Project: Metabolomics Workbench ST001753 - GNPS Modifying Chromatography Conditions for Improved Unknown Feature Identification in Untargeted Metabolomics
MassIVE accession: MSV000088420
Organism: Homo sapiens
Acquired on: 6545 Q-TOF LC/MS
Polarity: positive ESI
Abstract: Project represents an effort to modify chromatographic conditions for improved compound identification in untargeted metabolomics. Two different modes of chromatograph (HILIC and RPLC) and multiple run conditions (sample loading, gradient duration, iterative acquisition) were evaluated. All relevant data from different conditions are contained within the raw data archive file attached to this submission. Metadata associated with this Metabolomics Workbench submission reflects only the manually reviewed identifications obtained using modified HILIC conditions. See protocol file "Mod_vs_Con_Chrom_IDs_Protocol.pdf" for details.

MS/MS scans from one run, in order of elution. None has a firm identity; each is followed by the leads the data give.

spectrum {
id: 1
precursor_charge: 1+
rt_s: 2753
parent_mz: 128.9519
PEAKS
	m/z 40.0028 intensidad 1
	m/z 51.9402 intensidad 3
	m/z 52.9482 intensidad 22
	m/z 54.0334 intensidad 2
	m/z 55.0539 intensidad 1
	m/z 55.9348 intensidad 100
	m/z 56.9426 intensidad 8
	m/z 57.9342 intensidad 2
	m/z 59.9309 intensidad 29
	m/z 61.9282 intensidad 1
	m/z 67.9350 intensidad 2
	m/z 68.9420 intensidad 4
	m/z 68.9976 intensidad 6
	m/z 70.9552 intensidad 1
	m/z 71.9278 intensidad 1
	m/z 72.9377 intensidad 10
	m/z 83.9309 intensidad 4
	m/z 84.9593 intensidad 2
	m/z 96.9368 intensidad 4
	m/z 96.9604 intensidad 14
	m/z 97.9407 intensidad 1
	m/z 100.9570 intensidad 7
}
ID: Reads as inorganic or metal-containing ion.

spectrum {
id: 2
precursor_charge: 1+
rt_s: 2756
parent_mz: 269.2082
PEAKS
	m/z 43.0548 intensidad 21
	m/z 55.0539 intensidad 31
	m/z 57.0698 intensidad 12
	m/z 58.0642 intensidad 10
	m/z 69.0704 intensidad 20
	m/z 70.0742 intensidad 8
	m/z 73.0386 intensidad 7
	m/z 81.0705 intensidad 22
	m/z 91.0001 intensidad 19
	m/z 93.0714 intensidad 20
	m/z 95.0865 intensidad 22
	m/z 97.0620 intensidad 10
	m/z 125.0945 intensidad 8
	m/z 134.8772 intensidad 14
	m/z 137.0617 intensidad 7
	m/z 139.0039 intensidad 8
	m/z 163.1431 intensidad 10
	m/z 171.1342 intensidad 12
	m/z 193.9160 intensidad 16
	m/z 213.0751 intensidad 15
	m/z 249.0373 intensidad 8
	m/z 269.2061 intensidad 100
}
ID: Fragments with one fitting formula: 69.0704 C5H9+, 58.0642 C3H8N+, 57.0698 C4H9+, 55.0539 C4H7+, 43.0548 C3H7+. No confident formula. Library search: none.

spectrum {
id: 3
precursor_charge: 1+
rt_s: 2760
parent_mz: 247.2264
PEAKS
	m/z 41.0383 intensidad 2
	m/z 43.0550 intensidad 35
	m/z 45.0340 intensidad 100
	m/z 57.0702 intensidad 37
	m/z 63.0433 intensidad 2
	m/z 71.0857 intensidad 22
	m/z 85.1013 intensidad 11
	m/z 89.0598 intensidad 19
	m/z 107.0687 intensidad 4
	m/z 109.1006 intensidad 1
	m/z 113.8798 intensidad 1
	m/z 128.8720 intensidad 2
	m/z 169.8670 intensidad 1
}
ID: Likely 2-(2-decoxyethoxy)ethanol, CCCCCCCCCCOCCOCCO or a close isomer (C14H30O3, [M+H]+).
Peaks: m/z 85.1013 C6H13+ | m/z 71.0857 C5H11+ | m/z 57.0702 C4H9+ | m/z 45.0340 C2H5O+ | m/z 43.0550 C3H7+
Structure candidates for C14H30O3 [M+H]+, most likely first: 2-(2-decoxyethoxy)ethanol, CCCCCCCCCCOCCOCCO 0.73 | other 0.27

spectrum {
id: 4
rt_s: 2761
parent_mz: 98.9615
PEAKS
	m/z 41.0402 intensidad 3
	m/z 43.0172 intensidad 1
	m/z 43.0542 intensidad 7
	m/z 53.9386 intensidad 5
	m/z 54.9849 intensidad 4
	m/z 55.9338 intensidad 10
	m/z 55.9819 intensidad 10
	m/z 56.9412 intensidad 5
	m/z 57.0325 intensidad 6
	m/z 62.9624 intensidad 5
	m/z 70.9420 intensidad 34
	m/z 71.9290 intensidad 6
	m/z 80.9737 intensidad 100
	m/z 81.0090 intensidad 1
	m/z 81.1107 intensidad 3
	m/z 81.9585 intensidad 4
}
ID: Reads as inorganic or metal-containing ion.

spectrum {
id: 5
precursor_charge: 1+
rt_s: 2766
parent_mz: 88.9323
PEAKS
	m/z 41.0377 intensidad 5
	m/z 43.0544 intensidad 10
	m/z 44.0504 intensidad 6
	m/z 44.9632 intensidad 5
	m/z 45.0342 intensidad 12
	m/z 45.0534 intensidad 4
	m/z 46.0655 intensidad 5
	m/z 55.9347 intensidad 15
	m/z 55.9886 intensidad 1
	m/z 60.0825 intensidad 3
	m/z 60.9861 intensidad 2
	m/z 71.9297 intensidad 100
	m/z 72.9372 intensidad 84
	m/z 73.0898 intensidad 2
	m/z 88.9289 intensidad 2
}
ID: Reads as inorganic or metal-containing ion.

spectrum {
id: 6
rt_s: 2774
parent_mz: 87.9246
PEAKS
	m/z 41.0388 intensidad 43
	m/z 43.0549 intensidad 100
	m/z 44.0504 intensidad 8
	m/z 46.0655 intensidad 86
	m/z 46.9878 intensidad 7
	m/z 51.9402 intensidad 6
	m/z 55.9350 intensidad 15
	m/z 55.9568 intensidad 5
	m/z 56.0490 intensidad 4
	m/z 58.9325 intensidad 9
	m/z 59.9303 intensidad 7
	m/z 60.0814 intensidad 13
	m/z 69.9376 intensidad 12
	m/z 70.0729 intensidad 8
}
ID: No confident formula. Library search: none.

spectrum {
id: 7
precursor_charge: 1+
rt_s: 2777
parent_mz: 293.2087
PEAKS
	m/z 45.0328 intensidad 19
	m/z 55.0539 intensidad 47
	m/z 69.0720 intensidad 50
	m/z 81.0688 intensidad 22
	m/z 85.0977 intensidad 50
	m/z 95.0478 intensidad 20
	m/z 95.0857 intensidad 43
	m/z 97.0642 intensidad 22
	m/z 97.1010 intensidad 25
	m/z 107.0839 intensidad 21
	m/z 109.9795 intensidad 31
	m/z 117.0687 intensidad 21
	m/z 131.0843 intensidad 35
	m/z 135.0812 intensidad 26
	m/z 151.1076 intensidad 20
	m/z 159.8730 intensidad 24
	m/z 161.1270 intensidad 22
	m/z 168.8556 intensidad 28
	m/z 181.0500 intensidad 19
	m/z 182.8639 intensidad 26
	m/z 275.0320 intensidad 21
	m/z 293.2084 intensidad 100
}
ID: Fragments with one fitting formula: 151.1076 C5H15N2O3+, 117.0687 C9H9+, 97.1010 C7H13+, 95.0857 C7H11+, 81.0688 C6H9+, 55.0539 C4H7+, 45.0328 C2H5O+. No confident formula. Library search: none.

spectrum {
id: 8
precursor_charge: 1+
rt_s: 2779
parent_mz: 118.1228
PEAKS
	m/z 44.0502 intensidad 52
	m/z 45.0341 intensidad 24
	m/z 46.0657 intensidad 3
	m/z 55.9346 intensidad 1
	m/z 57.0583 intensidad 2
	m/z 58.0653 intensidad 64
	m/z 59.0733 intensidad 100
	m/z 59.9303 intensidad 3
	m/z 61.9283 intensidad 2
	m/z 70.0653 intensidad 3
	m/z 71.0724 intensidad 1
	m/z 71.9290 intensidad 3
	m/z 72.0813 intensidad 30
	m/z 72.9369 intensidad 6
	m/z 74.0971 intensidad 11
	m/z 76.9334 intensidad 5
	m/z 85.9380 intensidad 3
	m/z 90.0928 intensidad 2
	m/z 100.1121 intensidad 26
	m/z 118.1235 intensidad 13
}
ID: Likely N,N-Diethylethanolamine, CCN(CC)CCO (C6H15NO, [M+H]+).
Peaks: m/z 118.1235 C6H16NO+ precursor | m/z 100.1121 C6H14N+ (loss of H2O) | m/z 74.0971 C4H12N+ (loss of C2H4O) | m/z 72.0813 C4H10N+ (loss of C2H6O) | m/z 58.0653 C3H8N+ (loss of C3H8O) | m/z 45.0341 C2H5O+ (loss of C4H11N) | m/z 44.0502 C2H6N+ (loss of C4H10O)
Structure candidates for C6H15NO [M+H]+, most likely first: N,N-Diethylethanolamine, CCN(CC)CCO 0.80 | other 0.20

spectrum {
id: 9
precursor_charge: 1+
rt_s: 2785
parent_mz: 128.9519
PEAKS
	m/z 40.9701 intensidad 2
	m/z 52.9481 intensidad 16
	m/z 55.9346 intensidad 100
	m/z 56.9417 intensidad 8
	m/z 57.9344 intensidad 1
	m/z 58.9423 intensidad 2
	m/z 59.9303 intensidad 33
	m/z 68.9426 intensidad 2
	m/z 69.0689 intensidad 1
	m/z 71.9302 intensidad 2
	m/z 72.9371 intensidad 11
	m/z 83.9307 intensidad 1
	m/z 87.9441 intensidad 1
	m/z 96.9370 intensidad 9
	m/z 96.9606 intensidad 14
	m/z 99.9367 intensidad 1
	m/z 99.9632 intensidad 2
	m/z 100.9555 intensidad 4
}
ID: Reads as inorganic or metal-containing ion.

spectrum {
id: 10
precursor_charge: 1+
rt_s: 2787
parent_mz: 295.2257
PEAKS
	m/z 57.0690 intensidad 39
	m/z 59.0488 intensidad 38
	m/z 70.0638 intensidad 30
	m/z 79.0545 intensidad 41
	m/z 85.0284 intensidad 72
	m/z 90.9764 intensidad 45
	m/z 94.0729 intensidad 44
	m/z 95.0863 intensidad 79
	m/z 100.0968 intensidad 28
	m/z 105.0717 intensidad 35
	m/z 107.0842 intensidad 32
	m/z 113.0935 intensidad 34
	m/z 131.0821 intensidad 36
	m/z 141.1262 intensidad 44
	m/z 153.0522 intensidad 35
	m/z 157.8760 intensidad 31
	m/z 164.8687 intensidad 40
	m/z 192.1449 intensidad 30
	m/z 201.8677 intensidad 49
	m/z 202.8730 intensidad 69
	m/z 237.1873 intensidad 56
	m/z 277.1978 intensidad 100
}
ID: Fragments with one fitting formula: 85.0284 C4H5O2+, 79.0545 C6H7+, 59.0488 C3H7O+, 57.0690 C4H9+. No confident formula. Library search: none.

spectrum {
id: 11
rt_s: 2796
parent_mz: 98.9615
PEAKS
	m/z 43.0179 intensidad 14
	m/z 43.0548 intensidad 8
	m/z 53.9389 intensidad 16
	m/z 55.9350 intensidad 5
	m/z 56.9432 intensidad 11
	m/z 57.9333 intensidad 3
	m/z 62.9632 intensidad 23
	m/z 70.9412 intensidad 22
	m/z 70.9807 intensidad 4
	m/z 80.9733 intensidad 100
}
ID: Reads as inorganic or metal-containing ion.

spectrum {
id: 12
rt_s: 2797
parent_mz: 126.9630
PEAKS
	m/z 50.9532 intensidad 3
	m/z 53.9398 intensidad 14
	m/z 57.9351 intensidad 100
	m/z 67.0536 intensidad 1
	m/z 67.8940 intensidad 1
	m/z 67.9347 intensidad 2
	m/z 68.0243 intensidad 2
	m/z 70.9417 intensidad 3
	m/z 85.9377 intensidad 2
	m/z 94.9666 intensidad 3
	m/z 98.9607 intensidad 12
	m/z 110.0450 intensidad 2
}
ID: Reads as inorganic or metal-containing ion.

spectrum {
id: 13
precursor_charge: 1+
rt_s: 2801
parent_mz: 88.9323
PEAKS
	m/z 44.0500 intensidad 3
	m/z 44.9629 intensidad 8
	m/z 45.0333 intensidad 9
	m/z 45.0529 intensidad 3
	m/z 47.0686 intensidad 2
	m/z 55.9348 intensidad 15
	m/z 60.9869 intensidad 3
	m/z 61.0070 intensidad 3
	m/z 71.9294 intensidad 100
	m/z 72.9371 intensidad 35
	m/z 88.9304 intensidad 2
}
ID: Reads as inorganic or metal-containing ion.

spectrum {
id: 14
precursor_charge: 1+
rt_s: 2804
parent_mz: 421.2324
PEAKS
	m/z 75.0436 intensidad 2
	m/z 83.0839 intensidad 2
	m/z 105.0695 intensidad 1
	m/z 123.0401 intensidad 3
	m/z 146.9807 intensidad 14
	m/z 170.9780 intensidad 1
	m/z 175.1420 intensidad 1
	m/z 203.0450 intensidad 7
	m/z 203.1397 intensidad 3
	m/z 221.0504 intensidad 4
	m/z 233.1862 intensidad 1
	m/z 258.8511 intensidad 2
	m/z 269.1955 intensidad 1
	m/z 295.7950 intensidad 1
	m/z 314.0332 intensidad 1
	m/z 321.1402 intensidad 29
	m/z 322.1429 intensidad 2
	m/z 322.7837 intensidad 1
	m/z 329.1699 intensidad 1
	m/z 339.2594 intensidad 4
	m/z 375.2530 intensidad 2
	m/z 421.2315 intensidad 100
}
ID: The ion is C18H39NaO7P+. This scan alone may not settle the call.

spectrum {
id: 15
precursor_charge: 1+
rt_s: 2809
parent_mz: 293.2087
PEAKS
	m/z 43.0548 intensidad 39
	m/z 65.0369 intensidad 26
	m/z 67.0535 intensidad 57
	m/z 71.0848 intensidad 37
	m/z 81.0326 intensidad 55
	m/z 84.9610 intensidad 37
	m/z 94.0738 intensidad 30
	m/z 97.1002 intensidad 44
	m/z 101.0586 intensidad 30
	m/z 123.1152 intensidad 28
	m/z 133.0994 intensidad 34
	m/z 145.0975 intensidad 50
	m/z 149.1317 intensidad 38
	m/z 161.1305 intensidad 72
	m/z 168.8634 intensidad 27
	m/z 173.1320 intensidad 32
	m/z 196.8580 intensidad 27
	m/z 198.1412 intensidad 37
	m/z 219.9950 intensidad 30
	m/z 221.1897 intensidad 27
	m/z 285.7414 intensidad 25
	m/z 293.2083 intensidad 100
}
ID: Fragments with one fitting formula: 173.1320 C13H17+, 149.1317 C11H17+, 97.1002 C7H13+, 71.0848 C5H11+, 67.0535 C5H7+, 43.0548 C3H7+. No confident formula. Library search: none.

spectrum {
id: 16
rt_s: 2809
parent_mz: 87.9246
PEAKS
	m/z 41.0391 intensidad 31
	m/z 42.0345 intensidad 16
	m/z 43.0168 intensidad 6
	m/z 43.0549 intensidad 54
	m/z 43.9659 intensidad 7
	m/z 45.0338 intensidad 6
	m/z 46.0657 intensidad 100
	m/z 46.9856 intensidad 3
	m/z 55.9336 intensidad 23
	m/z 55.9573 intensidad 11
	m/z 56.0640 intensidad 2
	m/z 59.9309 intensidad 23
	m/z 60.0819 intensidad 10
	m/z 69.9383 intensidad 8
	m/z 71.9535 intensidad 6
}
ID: No confident formula. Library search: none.

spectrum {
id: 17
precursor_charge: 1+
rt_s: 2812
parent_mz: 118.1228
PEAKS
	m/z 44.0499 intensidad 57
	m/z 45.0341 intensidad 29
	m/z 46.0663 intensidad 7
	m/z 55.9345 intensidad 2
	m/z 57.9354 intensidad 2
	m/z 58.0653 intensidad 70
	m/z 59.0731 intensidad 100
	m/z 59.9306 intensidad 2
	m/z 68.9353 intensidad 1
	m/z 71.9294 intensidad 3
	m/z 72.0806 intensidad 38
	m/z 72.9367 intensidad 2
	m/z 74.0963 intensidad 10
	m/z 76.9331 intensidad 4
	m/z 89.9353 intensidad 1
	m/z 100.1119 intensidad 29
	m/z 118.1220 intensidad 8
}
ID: Likely N,N-Diethylethanolamine, CCN(CC)CCO (C6H15NO, [M+H]+).
Peaks: m/z 118.1220 C6H16NO+ precursor | m/z 100.1119 C6H14N+ (loss of H2O) | m/z 74.0963 C4H12N+ (loss of C2H4O) | m/z 72.0806 C4H10N+ (loss of C2H6O) | m/z 58.0653 C3H8N+ (loss of C3H8O) | m/z 45.0341 C2H5O+ (loss of C4H11N) | m/z 44.0499 C2H6N+ (loss of C4H10O)
Structure candidates for C6H15NO [M+H]+, most likely first: N,N-Diethylethanolamine, CCN(CC)CCO 0.80 | other 0.20

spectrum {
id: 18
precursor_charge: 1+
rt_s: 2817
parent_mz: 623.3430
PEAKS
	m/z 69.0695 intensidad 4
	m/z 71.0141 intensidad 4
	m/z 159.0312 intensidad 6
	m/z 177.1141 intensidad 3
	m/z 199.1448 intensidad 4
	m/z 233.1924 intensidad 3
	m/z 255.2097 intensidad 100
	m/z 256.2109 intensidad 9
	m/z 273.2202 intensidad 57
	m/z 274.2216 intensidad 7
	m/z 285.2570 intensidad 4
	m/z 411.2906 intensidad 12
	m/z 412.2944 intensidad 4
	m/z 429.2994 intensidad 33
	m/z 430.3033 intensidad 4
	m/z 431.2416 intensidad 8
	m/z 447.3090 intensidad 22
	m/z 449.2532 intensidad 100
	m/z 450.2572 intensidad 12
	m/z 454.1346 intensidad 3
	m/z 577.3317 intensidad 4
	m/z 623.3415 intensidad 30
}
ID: Likely formula C33H50O11 ([M+H]+, ion C33H51O11+).
Peaks: m/z 623.3415 C33H51O11+ precursor | m/z 449.2532 C25H37O7+ | m/z 447.3090 C27H43O5+ | m/z 431.2416 C25H35O6+ | m/z 429.2994 C27H41O4+ | m/z 411.2906 C27H39O3+ | m/z 273.2202 C19H29O+ | m/z 255.2097 C19H27+ | m/z 69.0695 C5H9+
Structure candidates for C33H50O11 [M+H]+, most likely first: CC1C2C(CC3C4CCC5CC(OC6OC(C(=O)O)C(O)C(O)C6O)CCC5(C)C4CCC32C)OC12CCC(C(=O)O)CO2 (in silico) 0.12 | other 0.88

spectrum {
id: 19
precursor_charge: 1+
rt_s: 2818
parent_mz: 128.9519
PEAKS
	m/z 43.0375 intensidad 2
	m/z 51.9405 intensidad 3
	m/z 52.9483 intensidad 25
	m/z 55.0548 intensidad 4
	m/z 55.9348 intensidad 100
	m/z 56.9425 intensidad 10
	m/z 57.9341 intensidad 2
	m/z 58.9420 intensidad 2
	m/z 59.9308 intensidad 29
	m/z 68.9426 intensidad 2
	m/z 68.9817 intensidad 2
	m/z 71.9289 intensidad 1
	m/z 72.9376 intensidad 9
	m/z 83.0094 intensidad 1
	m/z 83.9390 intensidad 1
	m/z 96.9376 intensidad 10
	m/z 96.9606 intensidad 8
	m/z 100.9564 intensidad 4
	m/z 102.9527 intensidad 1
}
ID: Reads as inorganic or metal-containing ion.

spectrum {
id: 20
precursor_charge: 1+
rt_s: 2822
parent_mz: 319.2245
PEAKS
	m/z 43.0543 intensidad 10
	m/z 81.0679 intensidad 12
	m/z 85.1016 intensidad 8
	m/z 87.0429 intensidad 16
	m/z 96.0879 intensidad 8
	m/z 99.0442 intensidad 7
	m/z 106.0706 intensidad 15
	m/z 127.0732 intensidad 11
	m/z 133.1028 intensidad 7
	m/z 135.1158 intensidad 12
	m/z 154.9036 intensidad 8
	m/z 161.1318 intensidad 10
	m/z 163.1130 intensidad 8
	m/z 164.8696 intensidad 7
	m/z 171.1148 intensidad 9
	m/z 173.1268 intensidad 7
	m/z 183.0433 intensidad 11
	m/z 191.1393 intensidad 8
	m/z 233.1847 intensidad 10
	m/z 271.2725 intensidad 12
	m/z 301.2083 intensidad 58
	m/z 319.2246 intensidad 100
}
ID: Ion formula probably C20H31O3+. This scan alone may not settle the call.

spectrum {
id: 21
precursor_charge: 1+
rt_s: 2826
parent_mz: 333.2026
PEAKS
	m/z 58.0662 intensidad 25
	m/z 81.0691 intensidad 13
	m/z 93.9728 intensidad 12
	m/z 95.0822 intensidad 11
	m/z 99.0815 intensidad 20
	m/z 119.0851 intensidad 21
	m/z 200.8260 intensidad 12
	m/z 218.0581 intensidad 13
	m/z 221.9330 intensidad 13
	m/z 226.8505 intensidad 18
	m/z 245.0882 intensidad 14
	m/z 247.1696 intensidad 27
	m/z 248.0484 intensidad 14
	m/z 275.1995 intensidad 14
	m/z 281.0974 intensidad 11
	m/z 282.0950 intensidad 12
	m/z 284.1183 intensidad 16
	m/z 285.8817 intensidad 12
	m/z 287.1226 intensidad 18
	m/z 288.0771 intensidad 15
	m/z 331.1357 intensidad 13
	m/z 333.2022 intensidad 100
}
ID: Ion formula probably C18H30NaO4+. The call may need more than this one scan. Some main peaks are unassigned, so the spectrum may be mixed.

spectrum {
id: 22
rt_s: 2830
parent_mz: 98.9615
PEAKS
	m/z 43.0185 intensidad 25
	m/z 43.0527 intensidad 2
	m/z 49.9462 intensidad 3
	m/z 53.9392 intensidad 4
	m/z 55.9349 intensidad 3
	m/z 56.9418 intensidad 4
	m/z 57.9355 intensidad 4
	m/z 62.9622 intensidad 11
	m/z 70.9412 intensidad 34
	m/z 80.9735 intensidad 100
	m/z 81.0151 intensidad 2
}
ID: Reads as inorganic or metal-containing ion.
